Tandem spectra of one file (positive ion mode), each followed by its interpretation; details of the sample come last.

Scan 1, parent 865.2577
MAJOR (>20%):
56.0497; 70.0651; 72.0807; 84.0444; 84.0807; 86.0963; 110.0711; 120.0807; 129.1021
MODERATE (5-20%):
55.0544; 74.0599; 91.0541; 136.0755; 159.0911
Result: Low-mass fragments fit 159.0911 C10H11N2+, 136.0755 C8H10NO+, 110.0711 C5H8N3+, 91.0541 C7H7+, 86.0963 C5H12N+, 84.0807 C5H10N+, 84.0444 C4H6NO+, 74.0599 C3H8NO+, 72.0807 C4H10N+, 70.0651 C4H8N+, 56.0497 C3H6N+, 55.0544 C4H7+. Retention time: 309 s.

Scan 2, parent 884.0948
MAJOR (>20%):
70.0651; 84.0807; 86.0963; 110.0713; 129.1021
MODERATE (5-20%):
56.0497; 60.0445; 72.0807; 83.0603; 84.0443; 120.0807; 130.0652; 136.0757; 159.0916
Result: Low-mass fragments fit 159.0916 C10H11N2+, 136.0757 C8H10NO+, 130.0652 C9H8N+, 110.0713 C5H8N3+, 86.0963 C5H12N+, 84.0807 C5H10N+, 84.0443 C4H6NO+, 83.0603 C4H7N2+, 72.0807 C4H10N+, 70.0651 C4H8N+, 60.0445 C2H6NO+, 56.0497 C3H6N+. Retention time: 309 s.

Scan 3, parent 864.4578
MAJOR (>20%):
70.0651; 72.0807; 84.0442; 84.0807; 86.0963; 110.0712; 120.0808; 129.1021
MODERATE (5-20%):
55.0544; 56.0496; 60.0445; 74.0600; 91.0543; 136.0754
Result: Low-mass fragments fit 136.0754 C8H10NO+, 110.0712 C5H8N3+, 91.0543 C7H7+, 86.0963 C5H12N+, 84.0807 C5H10N+, 84.0442 C4H6NO+, 74.0600 C3H8NO+, 72.0807 C4H10N+, 70.0651 C4H8N+, 60.0445 C2H6NO+, 56.0496 C3H6N+, 55.0544 C4H7+. Retention time: 310 s.

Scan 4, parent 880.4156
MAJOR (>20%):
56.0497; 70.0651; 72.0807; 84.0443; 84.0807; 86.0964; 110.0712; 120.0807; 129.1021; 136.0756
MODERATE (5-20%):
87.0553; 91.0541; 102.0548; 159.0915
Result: Low-mass fragments fit 159.0915 C10H11N2+, 136.0756 C8H10NO+, 110.0712 C5H8N3+, 102.0548 C4H8NO2+, 91.0541 C7H7+, 87.0553 C3H7N2O+, 86.0964 C5H12N+, 84.0807 C5H10N+, 84.0443 C4H6NO+, 72.0807 C4H10N+, 70.0651 C4H8N+, 56.0497 C3H6N+. Retention time: 312 s.

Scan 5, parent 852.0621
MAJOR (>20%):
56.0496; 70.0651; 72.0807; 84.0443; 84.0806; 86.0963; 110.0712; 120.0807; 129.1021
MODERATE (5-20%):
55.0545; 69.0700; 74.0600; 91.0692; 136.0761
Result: Low-mass fragments fit 136.0761 C8H10NO+, 110.0712 C5H8N3+, 86.0963 C5H12N+, 84.0806 C5H10N+, 84.0443 C4H6NO+, 74.0600 C3H8NO+, 72.0807 C4H10N+, 70.0651 C4H8N+, 69.0700 C5H9+, 56.0496 C3H6N+, 55.0545 C4H7+. Retention time: 312 s.

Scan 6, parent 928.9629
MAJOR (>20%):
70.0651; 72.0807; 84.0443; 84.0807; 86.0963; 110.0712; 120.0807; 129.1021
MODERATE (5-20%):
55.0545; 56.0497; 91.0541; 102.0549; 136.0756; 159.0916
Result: Low-mass fragments fit 159.0916 C10H11N2+, 136.0756 C8H10NO+, 110.0712 C5H8N3+, 102.0549 C4H8NO2+, 91.0541 C7H7+, 86.0963 C5H12N+, 84.0807 C5H10N+, 84.0443 C4H6NO+, 72.0807 C4H10N+, 70.0651 C4H8N+, 56.0497 C3H6N+, 55.0545 C4H7+. Retention time: 312 s.

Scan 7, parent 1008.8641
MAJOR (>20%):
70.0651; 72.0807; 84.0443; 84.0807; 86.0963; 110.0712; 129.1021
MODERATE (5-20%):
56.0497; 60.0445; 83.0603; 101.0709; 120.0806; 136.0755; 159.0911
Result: Low-mass fragments fit 159.0911 C10H11N2+, 136.0755 C8H10NO+, 110.0712 C5H8N3+, 101.0709 C4H9N2O+, 86.0963 C5H12N+, 84.0807 C5H10N+, 84.0443 C4H6NO+, 83.0603 C4H7N2+, 72.0807 C4H10N+, 70.0651 C4H8N+, 60.0445 C2H6NO+, 56.0497 C3H6N+. Retention time: 313 s.

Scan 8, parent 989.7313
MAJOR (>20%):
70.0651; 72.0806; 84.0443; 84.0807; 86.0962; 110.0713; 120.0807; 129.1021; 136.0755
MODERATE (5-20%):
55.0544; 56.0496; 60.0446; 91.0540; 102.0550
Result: Low-mass fragments fit 136.0755 C8H10NO+, 110.0713 C5H8N3+, 102.0550 C4H8NO2+, 91.0540 C7H7+, 86.0962 C5H12N+, 84.0807 C5H10N+, 84.0443 C4H6NO+, 72.0806 C4H10N+, 70.0651 C4H8N+, 60.0446 C2H6NO+, 56.0496 C3H6N+, 55.0544 C4H7+. Retention time: 313 s.

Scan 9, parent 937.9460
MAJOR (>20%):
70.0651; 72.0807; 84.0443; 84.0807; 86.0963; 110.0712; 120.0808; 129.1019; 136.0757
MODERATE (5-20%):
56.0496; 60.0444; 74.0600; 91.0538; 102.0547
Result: Low-mass fragments fit 136.0757 C8H10NO+, 110.0712 C5H8N3+, 102.0547 C4H8NO2+, 91.0538 C7H7+, 86.0963 C5H12N+, 84.0807 C5H10N+, 84.0443 C4H6NO+, 74.0600 C3H8NO+, 72.0807 C4H10N+, 70.0651 C4H8N+, 60.0444 C2H6NO+, 56.0496 C3H6N+. Retention time: 313 s.

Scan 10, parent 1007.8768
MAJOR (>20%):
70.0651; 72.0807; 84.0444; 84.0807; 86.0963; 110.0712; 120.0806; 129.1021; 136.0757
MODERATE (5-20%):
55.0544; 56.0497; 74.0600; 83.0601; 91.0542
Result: Low-mass fragments fit 136.0757 C8H10NO+, 110.0712 C5H8N3+, 91.0542 C7H7+, 86.0963 C5H12N+, 84.0807 C5H10N+, 84.0444 C4H6NO+, 83.0601 C4H7N2+, 74.0600 C3H8NO+, 72.0807 C4H10N+, 70.0651 C4H8N+, 56.0497 C3H6N+, 55.0544 C4H7+. Retention time: 314 s.

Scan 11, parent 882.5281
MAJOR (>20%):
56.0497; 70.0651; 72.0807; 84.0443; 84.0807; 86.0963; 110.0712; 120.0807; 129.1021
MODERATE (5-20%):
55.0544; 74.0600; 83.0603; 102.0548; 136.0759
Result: Low-mass fragments fit 136.0759 C8H10NO+, 110.0712 C5H8N3+, 102.0548 C4H8NO2+, 86.0963 C5H12N+, 84.0807 C5H10N+, 84.0443 C4H6NO+, 83.0603 C4H7N2+, 74.0600 C3H8NO+, 72.0807 C4H10N+, 70.0651 C4H8N+, 56.0497 C3H6N+, 55.0544 C4H7+. Retention time: 314 s.

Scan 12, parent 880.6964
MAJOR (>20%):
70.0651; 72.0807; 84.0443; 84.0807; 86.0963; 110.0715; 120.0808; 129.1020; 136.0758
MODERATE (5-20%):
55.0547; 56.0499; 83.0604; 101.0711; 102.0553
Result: Low-mass fragments fit 136.0758 C8H10NO+, 110.0715 C5H8N3+, 102.0553 C4H8NO2+, 101.0711 C4H9N2O+, 86.0963 C5H12N+, 84.0807 C5H10N+, 84.0443 C4H6NO+, 83.0604 C4H7N2+, 72.0807 C4H10N+, 70.0651 C4H8N+, 56.0499 C3H6N+, 55.0547 C4H7+. Retention time: 314 s.

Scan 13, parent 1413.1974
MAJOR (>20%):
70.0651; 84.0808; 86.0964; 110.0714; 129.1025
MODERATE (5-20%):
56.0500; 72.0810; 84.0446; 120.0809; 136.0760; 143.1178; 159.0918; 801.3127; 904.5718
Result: Low-mass fragments fit 159.0918 C10H11N2+, 143.1178 C7H15N2O+, 136.0760 C8H10NO+, 110.0714 C5H8N3+, 86.0964 C5H12N+, 84.0808 C5H10N+, 84.0446 C4H6NO+, 72.0810 C4H10N+, 70.0651 C4H8N+. Retention time: 315 s.

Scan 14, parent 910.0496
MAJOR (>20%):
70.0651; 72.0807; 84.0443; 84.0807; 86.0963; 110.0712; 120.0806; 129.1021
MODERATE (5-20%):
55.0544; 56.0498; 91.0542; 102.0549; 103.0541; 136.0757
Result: Low-mass fragments fit 136.0757 C8H10NO+, 110.0712 C5H8N3+, 103.0541 C8H7+, 102.0549 C4H8NO2+, 91.0542 C7H7+, 86.0963 C5H12N+, 84.0807 C5H10N+, 84.0443 C4H6NO+, 72.0807 C4H10N+, 70.0651 C4H8N+, 56.0498 C3H6N+, 55.0544 C4H7+. Retention time: 315 s.

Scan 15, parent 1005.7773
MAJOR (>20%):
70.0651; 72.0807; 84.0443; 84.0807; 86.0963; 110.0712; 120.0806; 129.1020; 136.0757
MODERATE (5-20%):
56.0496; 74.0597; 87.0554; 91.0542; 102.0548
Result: Low-mass fragments fit 136.0757 C8H10NO+, 110.0712 C5H8N3+, 102.0548 C4H8NO2+, 91.0542 C7H7+, 87.0554 C3H7N2O+, 86.0963 C5H12N+, 84.0807 C5H10N+, 84.0443 C4H6NO+, 74.0597 C3H8NO+, 72.0807 C4H10N+, 70.0651 C4H8N+, 56.0496 C3H6N+. Retention time: 315 s.

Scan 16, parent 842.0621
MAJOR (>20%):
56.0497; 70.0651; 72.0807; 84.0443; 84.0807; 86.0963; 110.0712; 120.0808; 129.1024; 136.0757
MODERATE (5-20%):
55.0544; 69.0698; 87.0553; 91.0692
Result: Low-mass fragments fit 136.0757 C8H10NO+, 110.0712 C5H8N3+, 87.0553 C3H7N2O+, 86.0963 C5H12N+, 84.0807 C5H10N+, 84.0443 C4H6NO+, 72.0807 C4H10N+, 70.0651 C4H8N+, 69.0698 C5H9+, 56.0497 C3H6N+, 55.0544 C4H7+. Retention time: 316 s.

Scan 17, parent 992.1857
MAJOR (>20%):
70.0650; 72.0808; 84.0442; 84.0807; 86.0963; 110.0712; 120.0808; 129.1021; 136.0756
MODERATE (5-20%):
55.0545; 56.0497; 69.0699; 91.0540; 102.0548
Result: Low-mass fragments fit 136.0756 C8H10NO+, 110.0712 C5H8N3+, 102.0548 C4H8NO2+, 91.0540 C7H7+, 86.0963 C5H12N+, 84.0807 C5H10N+, 84.0442 C4H6NO+, 72.0808 C4H10N+, 70.0650 C4H8N+, 69.0699 C5H9+, 56.0497 C3H6N+, 55.0545 C4H7+. Retention time: 316 s.

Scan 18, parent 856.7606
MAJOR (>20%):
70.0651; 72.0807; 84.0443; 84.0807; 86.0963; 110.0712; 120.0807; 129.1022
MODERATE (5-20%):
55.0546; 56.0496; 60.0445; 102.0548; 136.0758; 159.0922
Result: Low-mass fragments fit 136.0758 C8H10NO+, 110.0712 C5H8N3+, 102.0548 C4H8NO2+, 86.0963 C5H12N+, 84.0807 C5H10N+, 84.0443 C4H6NO+, 72.0807 C4H10N+, 70.0651 C4H8N+, 60.0445 C2H6NO+, 56.0496 C3H6N+, 55.0546 C4H7+. Retention time: 317 s.

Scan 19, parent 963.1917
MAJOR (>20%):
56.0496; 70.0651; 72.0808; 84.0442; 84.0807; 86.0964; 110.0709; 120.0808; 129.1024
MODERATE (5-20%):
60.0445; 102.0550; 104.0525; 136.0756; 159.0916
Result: Low-mass fragments fit 159.0916 C10H11N2+, 136.0756 C8H10NO+, 110.0709 C5H8N3+, 102.0550 C4H8NO2+, 86.0964 C5H12N+, 84.0807 C5H10N+, 84.0442 C4H6NO+, 72.0808 C4H10N+, 70.0651 C4H8N+, 60.0445 C2H6NO+, 56.0496 C3H6N+. Retention time: 317 s.

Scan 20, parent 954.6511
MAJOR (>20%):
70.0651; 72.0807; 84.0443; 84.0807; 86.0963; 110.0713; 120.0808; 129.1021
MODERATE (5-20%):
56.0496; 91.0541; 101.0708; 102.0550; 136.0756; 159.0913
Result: Low-mass fragments fit 159.0913 C10H11N2+, 136.0756 C8H10NO+, 110.0713 C5H8N3+, 102.0550 C4H8NO2+, 101.0708 C4H9N2O+, 91.0541 C7H7+, 86.0963 C5H12N+, 84.0807 C5H10N+, 84.0443 C4H6NO+, 72.0807 C4H10N+, 70.0651 C4H8N+, 56.0496 C3H6N+. Retention time: 317 s.

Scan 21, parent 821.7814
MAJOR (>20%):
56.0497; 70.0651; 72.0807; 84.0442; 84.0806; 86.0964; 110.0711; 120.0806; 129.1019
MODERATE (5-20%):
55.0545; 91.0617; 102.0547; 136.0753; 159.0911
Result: Low-mass fragments fit 159.0911 C10H11N2+, 136.0753 C8H10NO+, 110.0711 C5H8N3+, 102.0547 C4H8NO2+, 86.0964 C5H12N+, 84.0806 C5H10N+, 84.0442 C4H6NO+, 72.0807 C4H10N+, 70.0651 C4H8N+, 56.0497 C3H6N+, 55.0545 C4H7+. Retention time: 318 s.

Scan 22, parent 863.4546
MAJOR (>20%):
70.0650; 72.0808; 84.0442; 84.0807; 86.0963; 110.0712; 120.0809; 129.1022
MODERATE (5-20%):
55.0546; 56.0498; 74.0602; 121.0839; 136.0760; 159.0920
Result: Low-mass fragments fit 159.0920 C10H11N2+, 136.0760 C8H10NO+, 110.0712 C5H8N3+, 86.0963 C5H12N+, 84.0807 C5H10N+, 84.0442 C4H6NO+, 74.0602 C3H8NO+, 72.0808 C4H10N+, 70.0650 C4H8N+, 56.0498 C3H6N+, 55.0546 C4H7+. Retention time: 318 s.

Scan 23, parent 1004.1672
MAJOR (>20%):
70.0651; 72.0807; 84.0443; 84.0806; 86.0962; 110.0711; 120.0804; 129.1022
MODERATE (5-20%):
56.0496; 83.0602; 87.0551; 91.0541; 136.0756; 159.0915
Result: Low-mass fragments fit 159.0915 C10H11N2+, 136.0756 C8H10NO+, 110.0711 C5H8N3+, 91.0541 C7H7+, 87.0551 C3H7N2O+, 86.0962 C5H12N+, 84.0806 C5H10N+, 84.0443 C4H6NO+, 83.0602 C4H7N2+, 72.0807 C4H10N+, 70.0651 C4H8N+, 56.0496 C3H6N+. Retention time: 318 s.

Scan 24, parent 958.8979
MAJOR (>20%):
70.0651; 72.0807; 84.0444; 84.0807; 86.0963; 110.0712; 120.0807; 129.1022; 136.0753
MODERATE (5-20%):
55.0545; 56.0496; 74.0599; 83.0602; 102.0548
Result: Low-mass fragments fit 136.0753 C8H10NO+, 110.0712 C5H8N3+, 102.0548 C4H8NO2+, 86.0963 C5H12N+, 84.0807 C5H10N+, 84.0444 C4H6NO+, 83.0602 C4H7N2+, 74.0599 C3H8NO+, 72.0807 C4H10N+, 70.0651 C4H8N+, 56.0496 C3H6N+, 55.0545 C4H7+. Retention time: 318 s.

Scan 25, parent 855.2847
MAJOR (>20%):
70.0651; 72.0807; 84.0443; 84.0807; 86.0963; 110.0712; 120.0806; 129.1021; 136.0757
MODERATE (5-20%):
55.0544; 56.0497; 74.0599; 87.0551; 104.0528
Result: Low-mass fragments fit 136.0757 C8H10NO+, 110.0712 C5H8N3+, 87.0551 C3H7N2O+, 86.0963 C5H12N+, 84.0807 C5H10N+, 84.0443 C4H6NO+, 74.0599 C3H8NO+, 72.0807 C4H10N+, 70.0651 C4H8N+, 56.0497 C3H6N+, 55.0544 C4H7+. Retention time: 319 s.

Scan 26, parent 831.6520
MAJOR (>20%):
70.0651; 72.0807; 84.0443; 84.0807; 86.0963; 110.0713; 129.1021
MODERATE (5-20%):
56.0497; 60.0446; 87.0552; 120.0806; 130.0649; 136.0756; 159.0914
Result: Low-mass fragments fit 159.0914 C10H11N2+, 136.0756 C8H10NO+, 130.0649 C9H8N+, 110.0713 C5H8N3+, 87.0552 C3H7N2O+, 86.0963 C5H12N+, 84.0807 C5H10N+, 84.0443 C4H6NO+, 72.0807 C4H10N+, 70.0651 C4H8N+, 60.0446 C2H6NO+, 56.0497 C3H6N+. Retention time: 319 s.

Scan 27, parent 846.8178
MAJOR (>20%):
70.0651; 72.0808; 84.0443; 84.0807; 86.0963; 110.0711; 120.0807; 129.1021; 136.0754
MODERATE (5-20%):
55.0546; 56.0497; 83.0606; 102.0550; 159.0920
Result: Low-mass fragments fit 159.0920 C10H11N2+, 136.0754 C8H10NO+, 110.0711 C5H8N3+, 102.0550 C4H8NO2+, 86.0963 C5H12N+, 84.0807 C5H10N+, 84.0443 C4H6NO+, 83.0606 C4H7N2+, 72.0808 C4H10N+, 70.0651 C4H8N+, 56.0497 C3H6N+, 55.0546 C4H7+. Retention time: 319 s.

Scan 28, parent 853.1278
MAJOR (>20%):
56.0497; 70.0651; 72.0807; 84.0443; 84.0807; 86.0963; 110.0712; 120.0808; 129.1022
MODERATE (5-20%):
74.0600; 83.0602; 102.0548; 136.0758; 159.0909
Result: Low-mass fragments fit 136.0758 C8H10NO+, 110.0712 C5H8N3+, 102.0548 C4H8NO2+, 86.0963 C5H12N+, 84.0807 C5H10N+, 84.0443 C4H6NO+, 83.0602 C4H7N2+, 74.0600 C3H8NO+, 72.0807 C4H10N+, 70.0651 C4H8N+, 56.0497 C3H6N+. Retention time: 319 s.

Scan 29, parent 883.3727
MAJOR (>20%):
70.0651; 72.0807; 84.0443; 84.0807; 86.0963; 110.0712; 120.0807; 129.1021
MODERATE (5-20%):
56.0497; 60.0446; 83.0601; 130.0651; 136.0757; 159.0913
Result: Low-mass fragments fit 159.0913 C10H11N2+, 136.0757 C8H10NO+, 130.0651 C9H8N+, 110.0712 C5H8N3+, 86.0963 C5H12N+, 84.0807 C5H10N+, 84.0443 C4H6NO+, 83.0601 C4H7N2+, 72.0807 C4H10N+, 70.0651 C4H8N+, 60.0446 C2H6NO+, 56.0497 C3H6N+. Retention time: 319 s.

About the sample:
Sample origin: Mus musculus
Instrument: Q Exactive
Material: feces
Extract: 70% methanol
Genotype: Baat knockout
Title: BAAT knockout mouse metabolome
Tags: Mouse, bile acid, BAAT
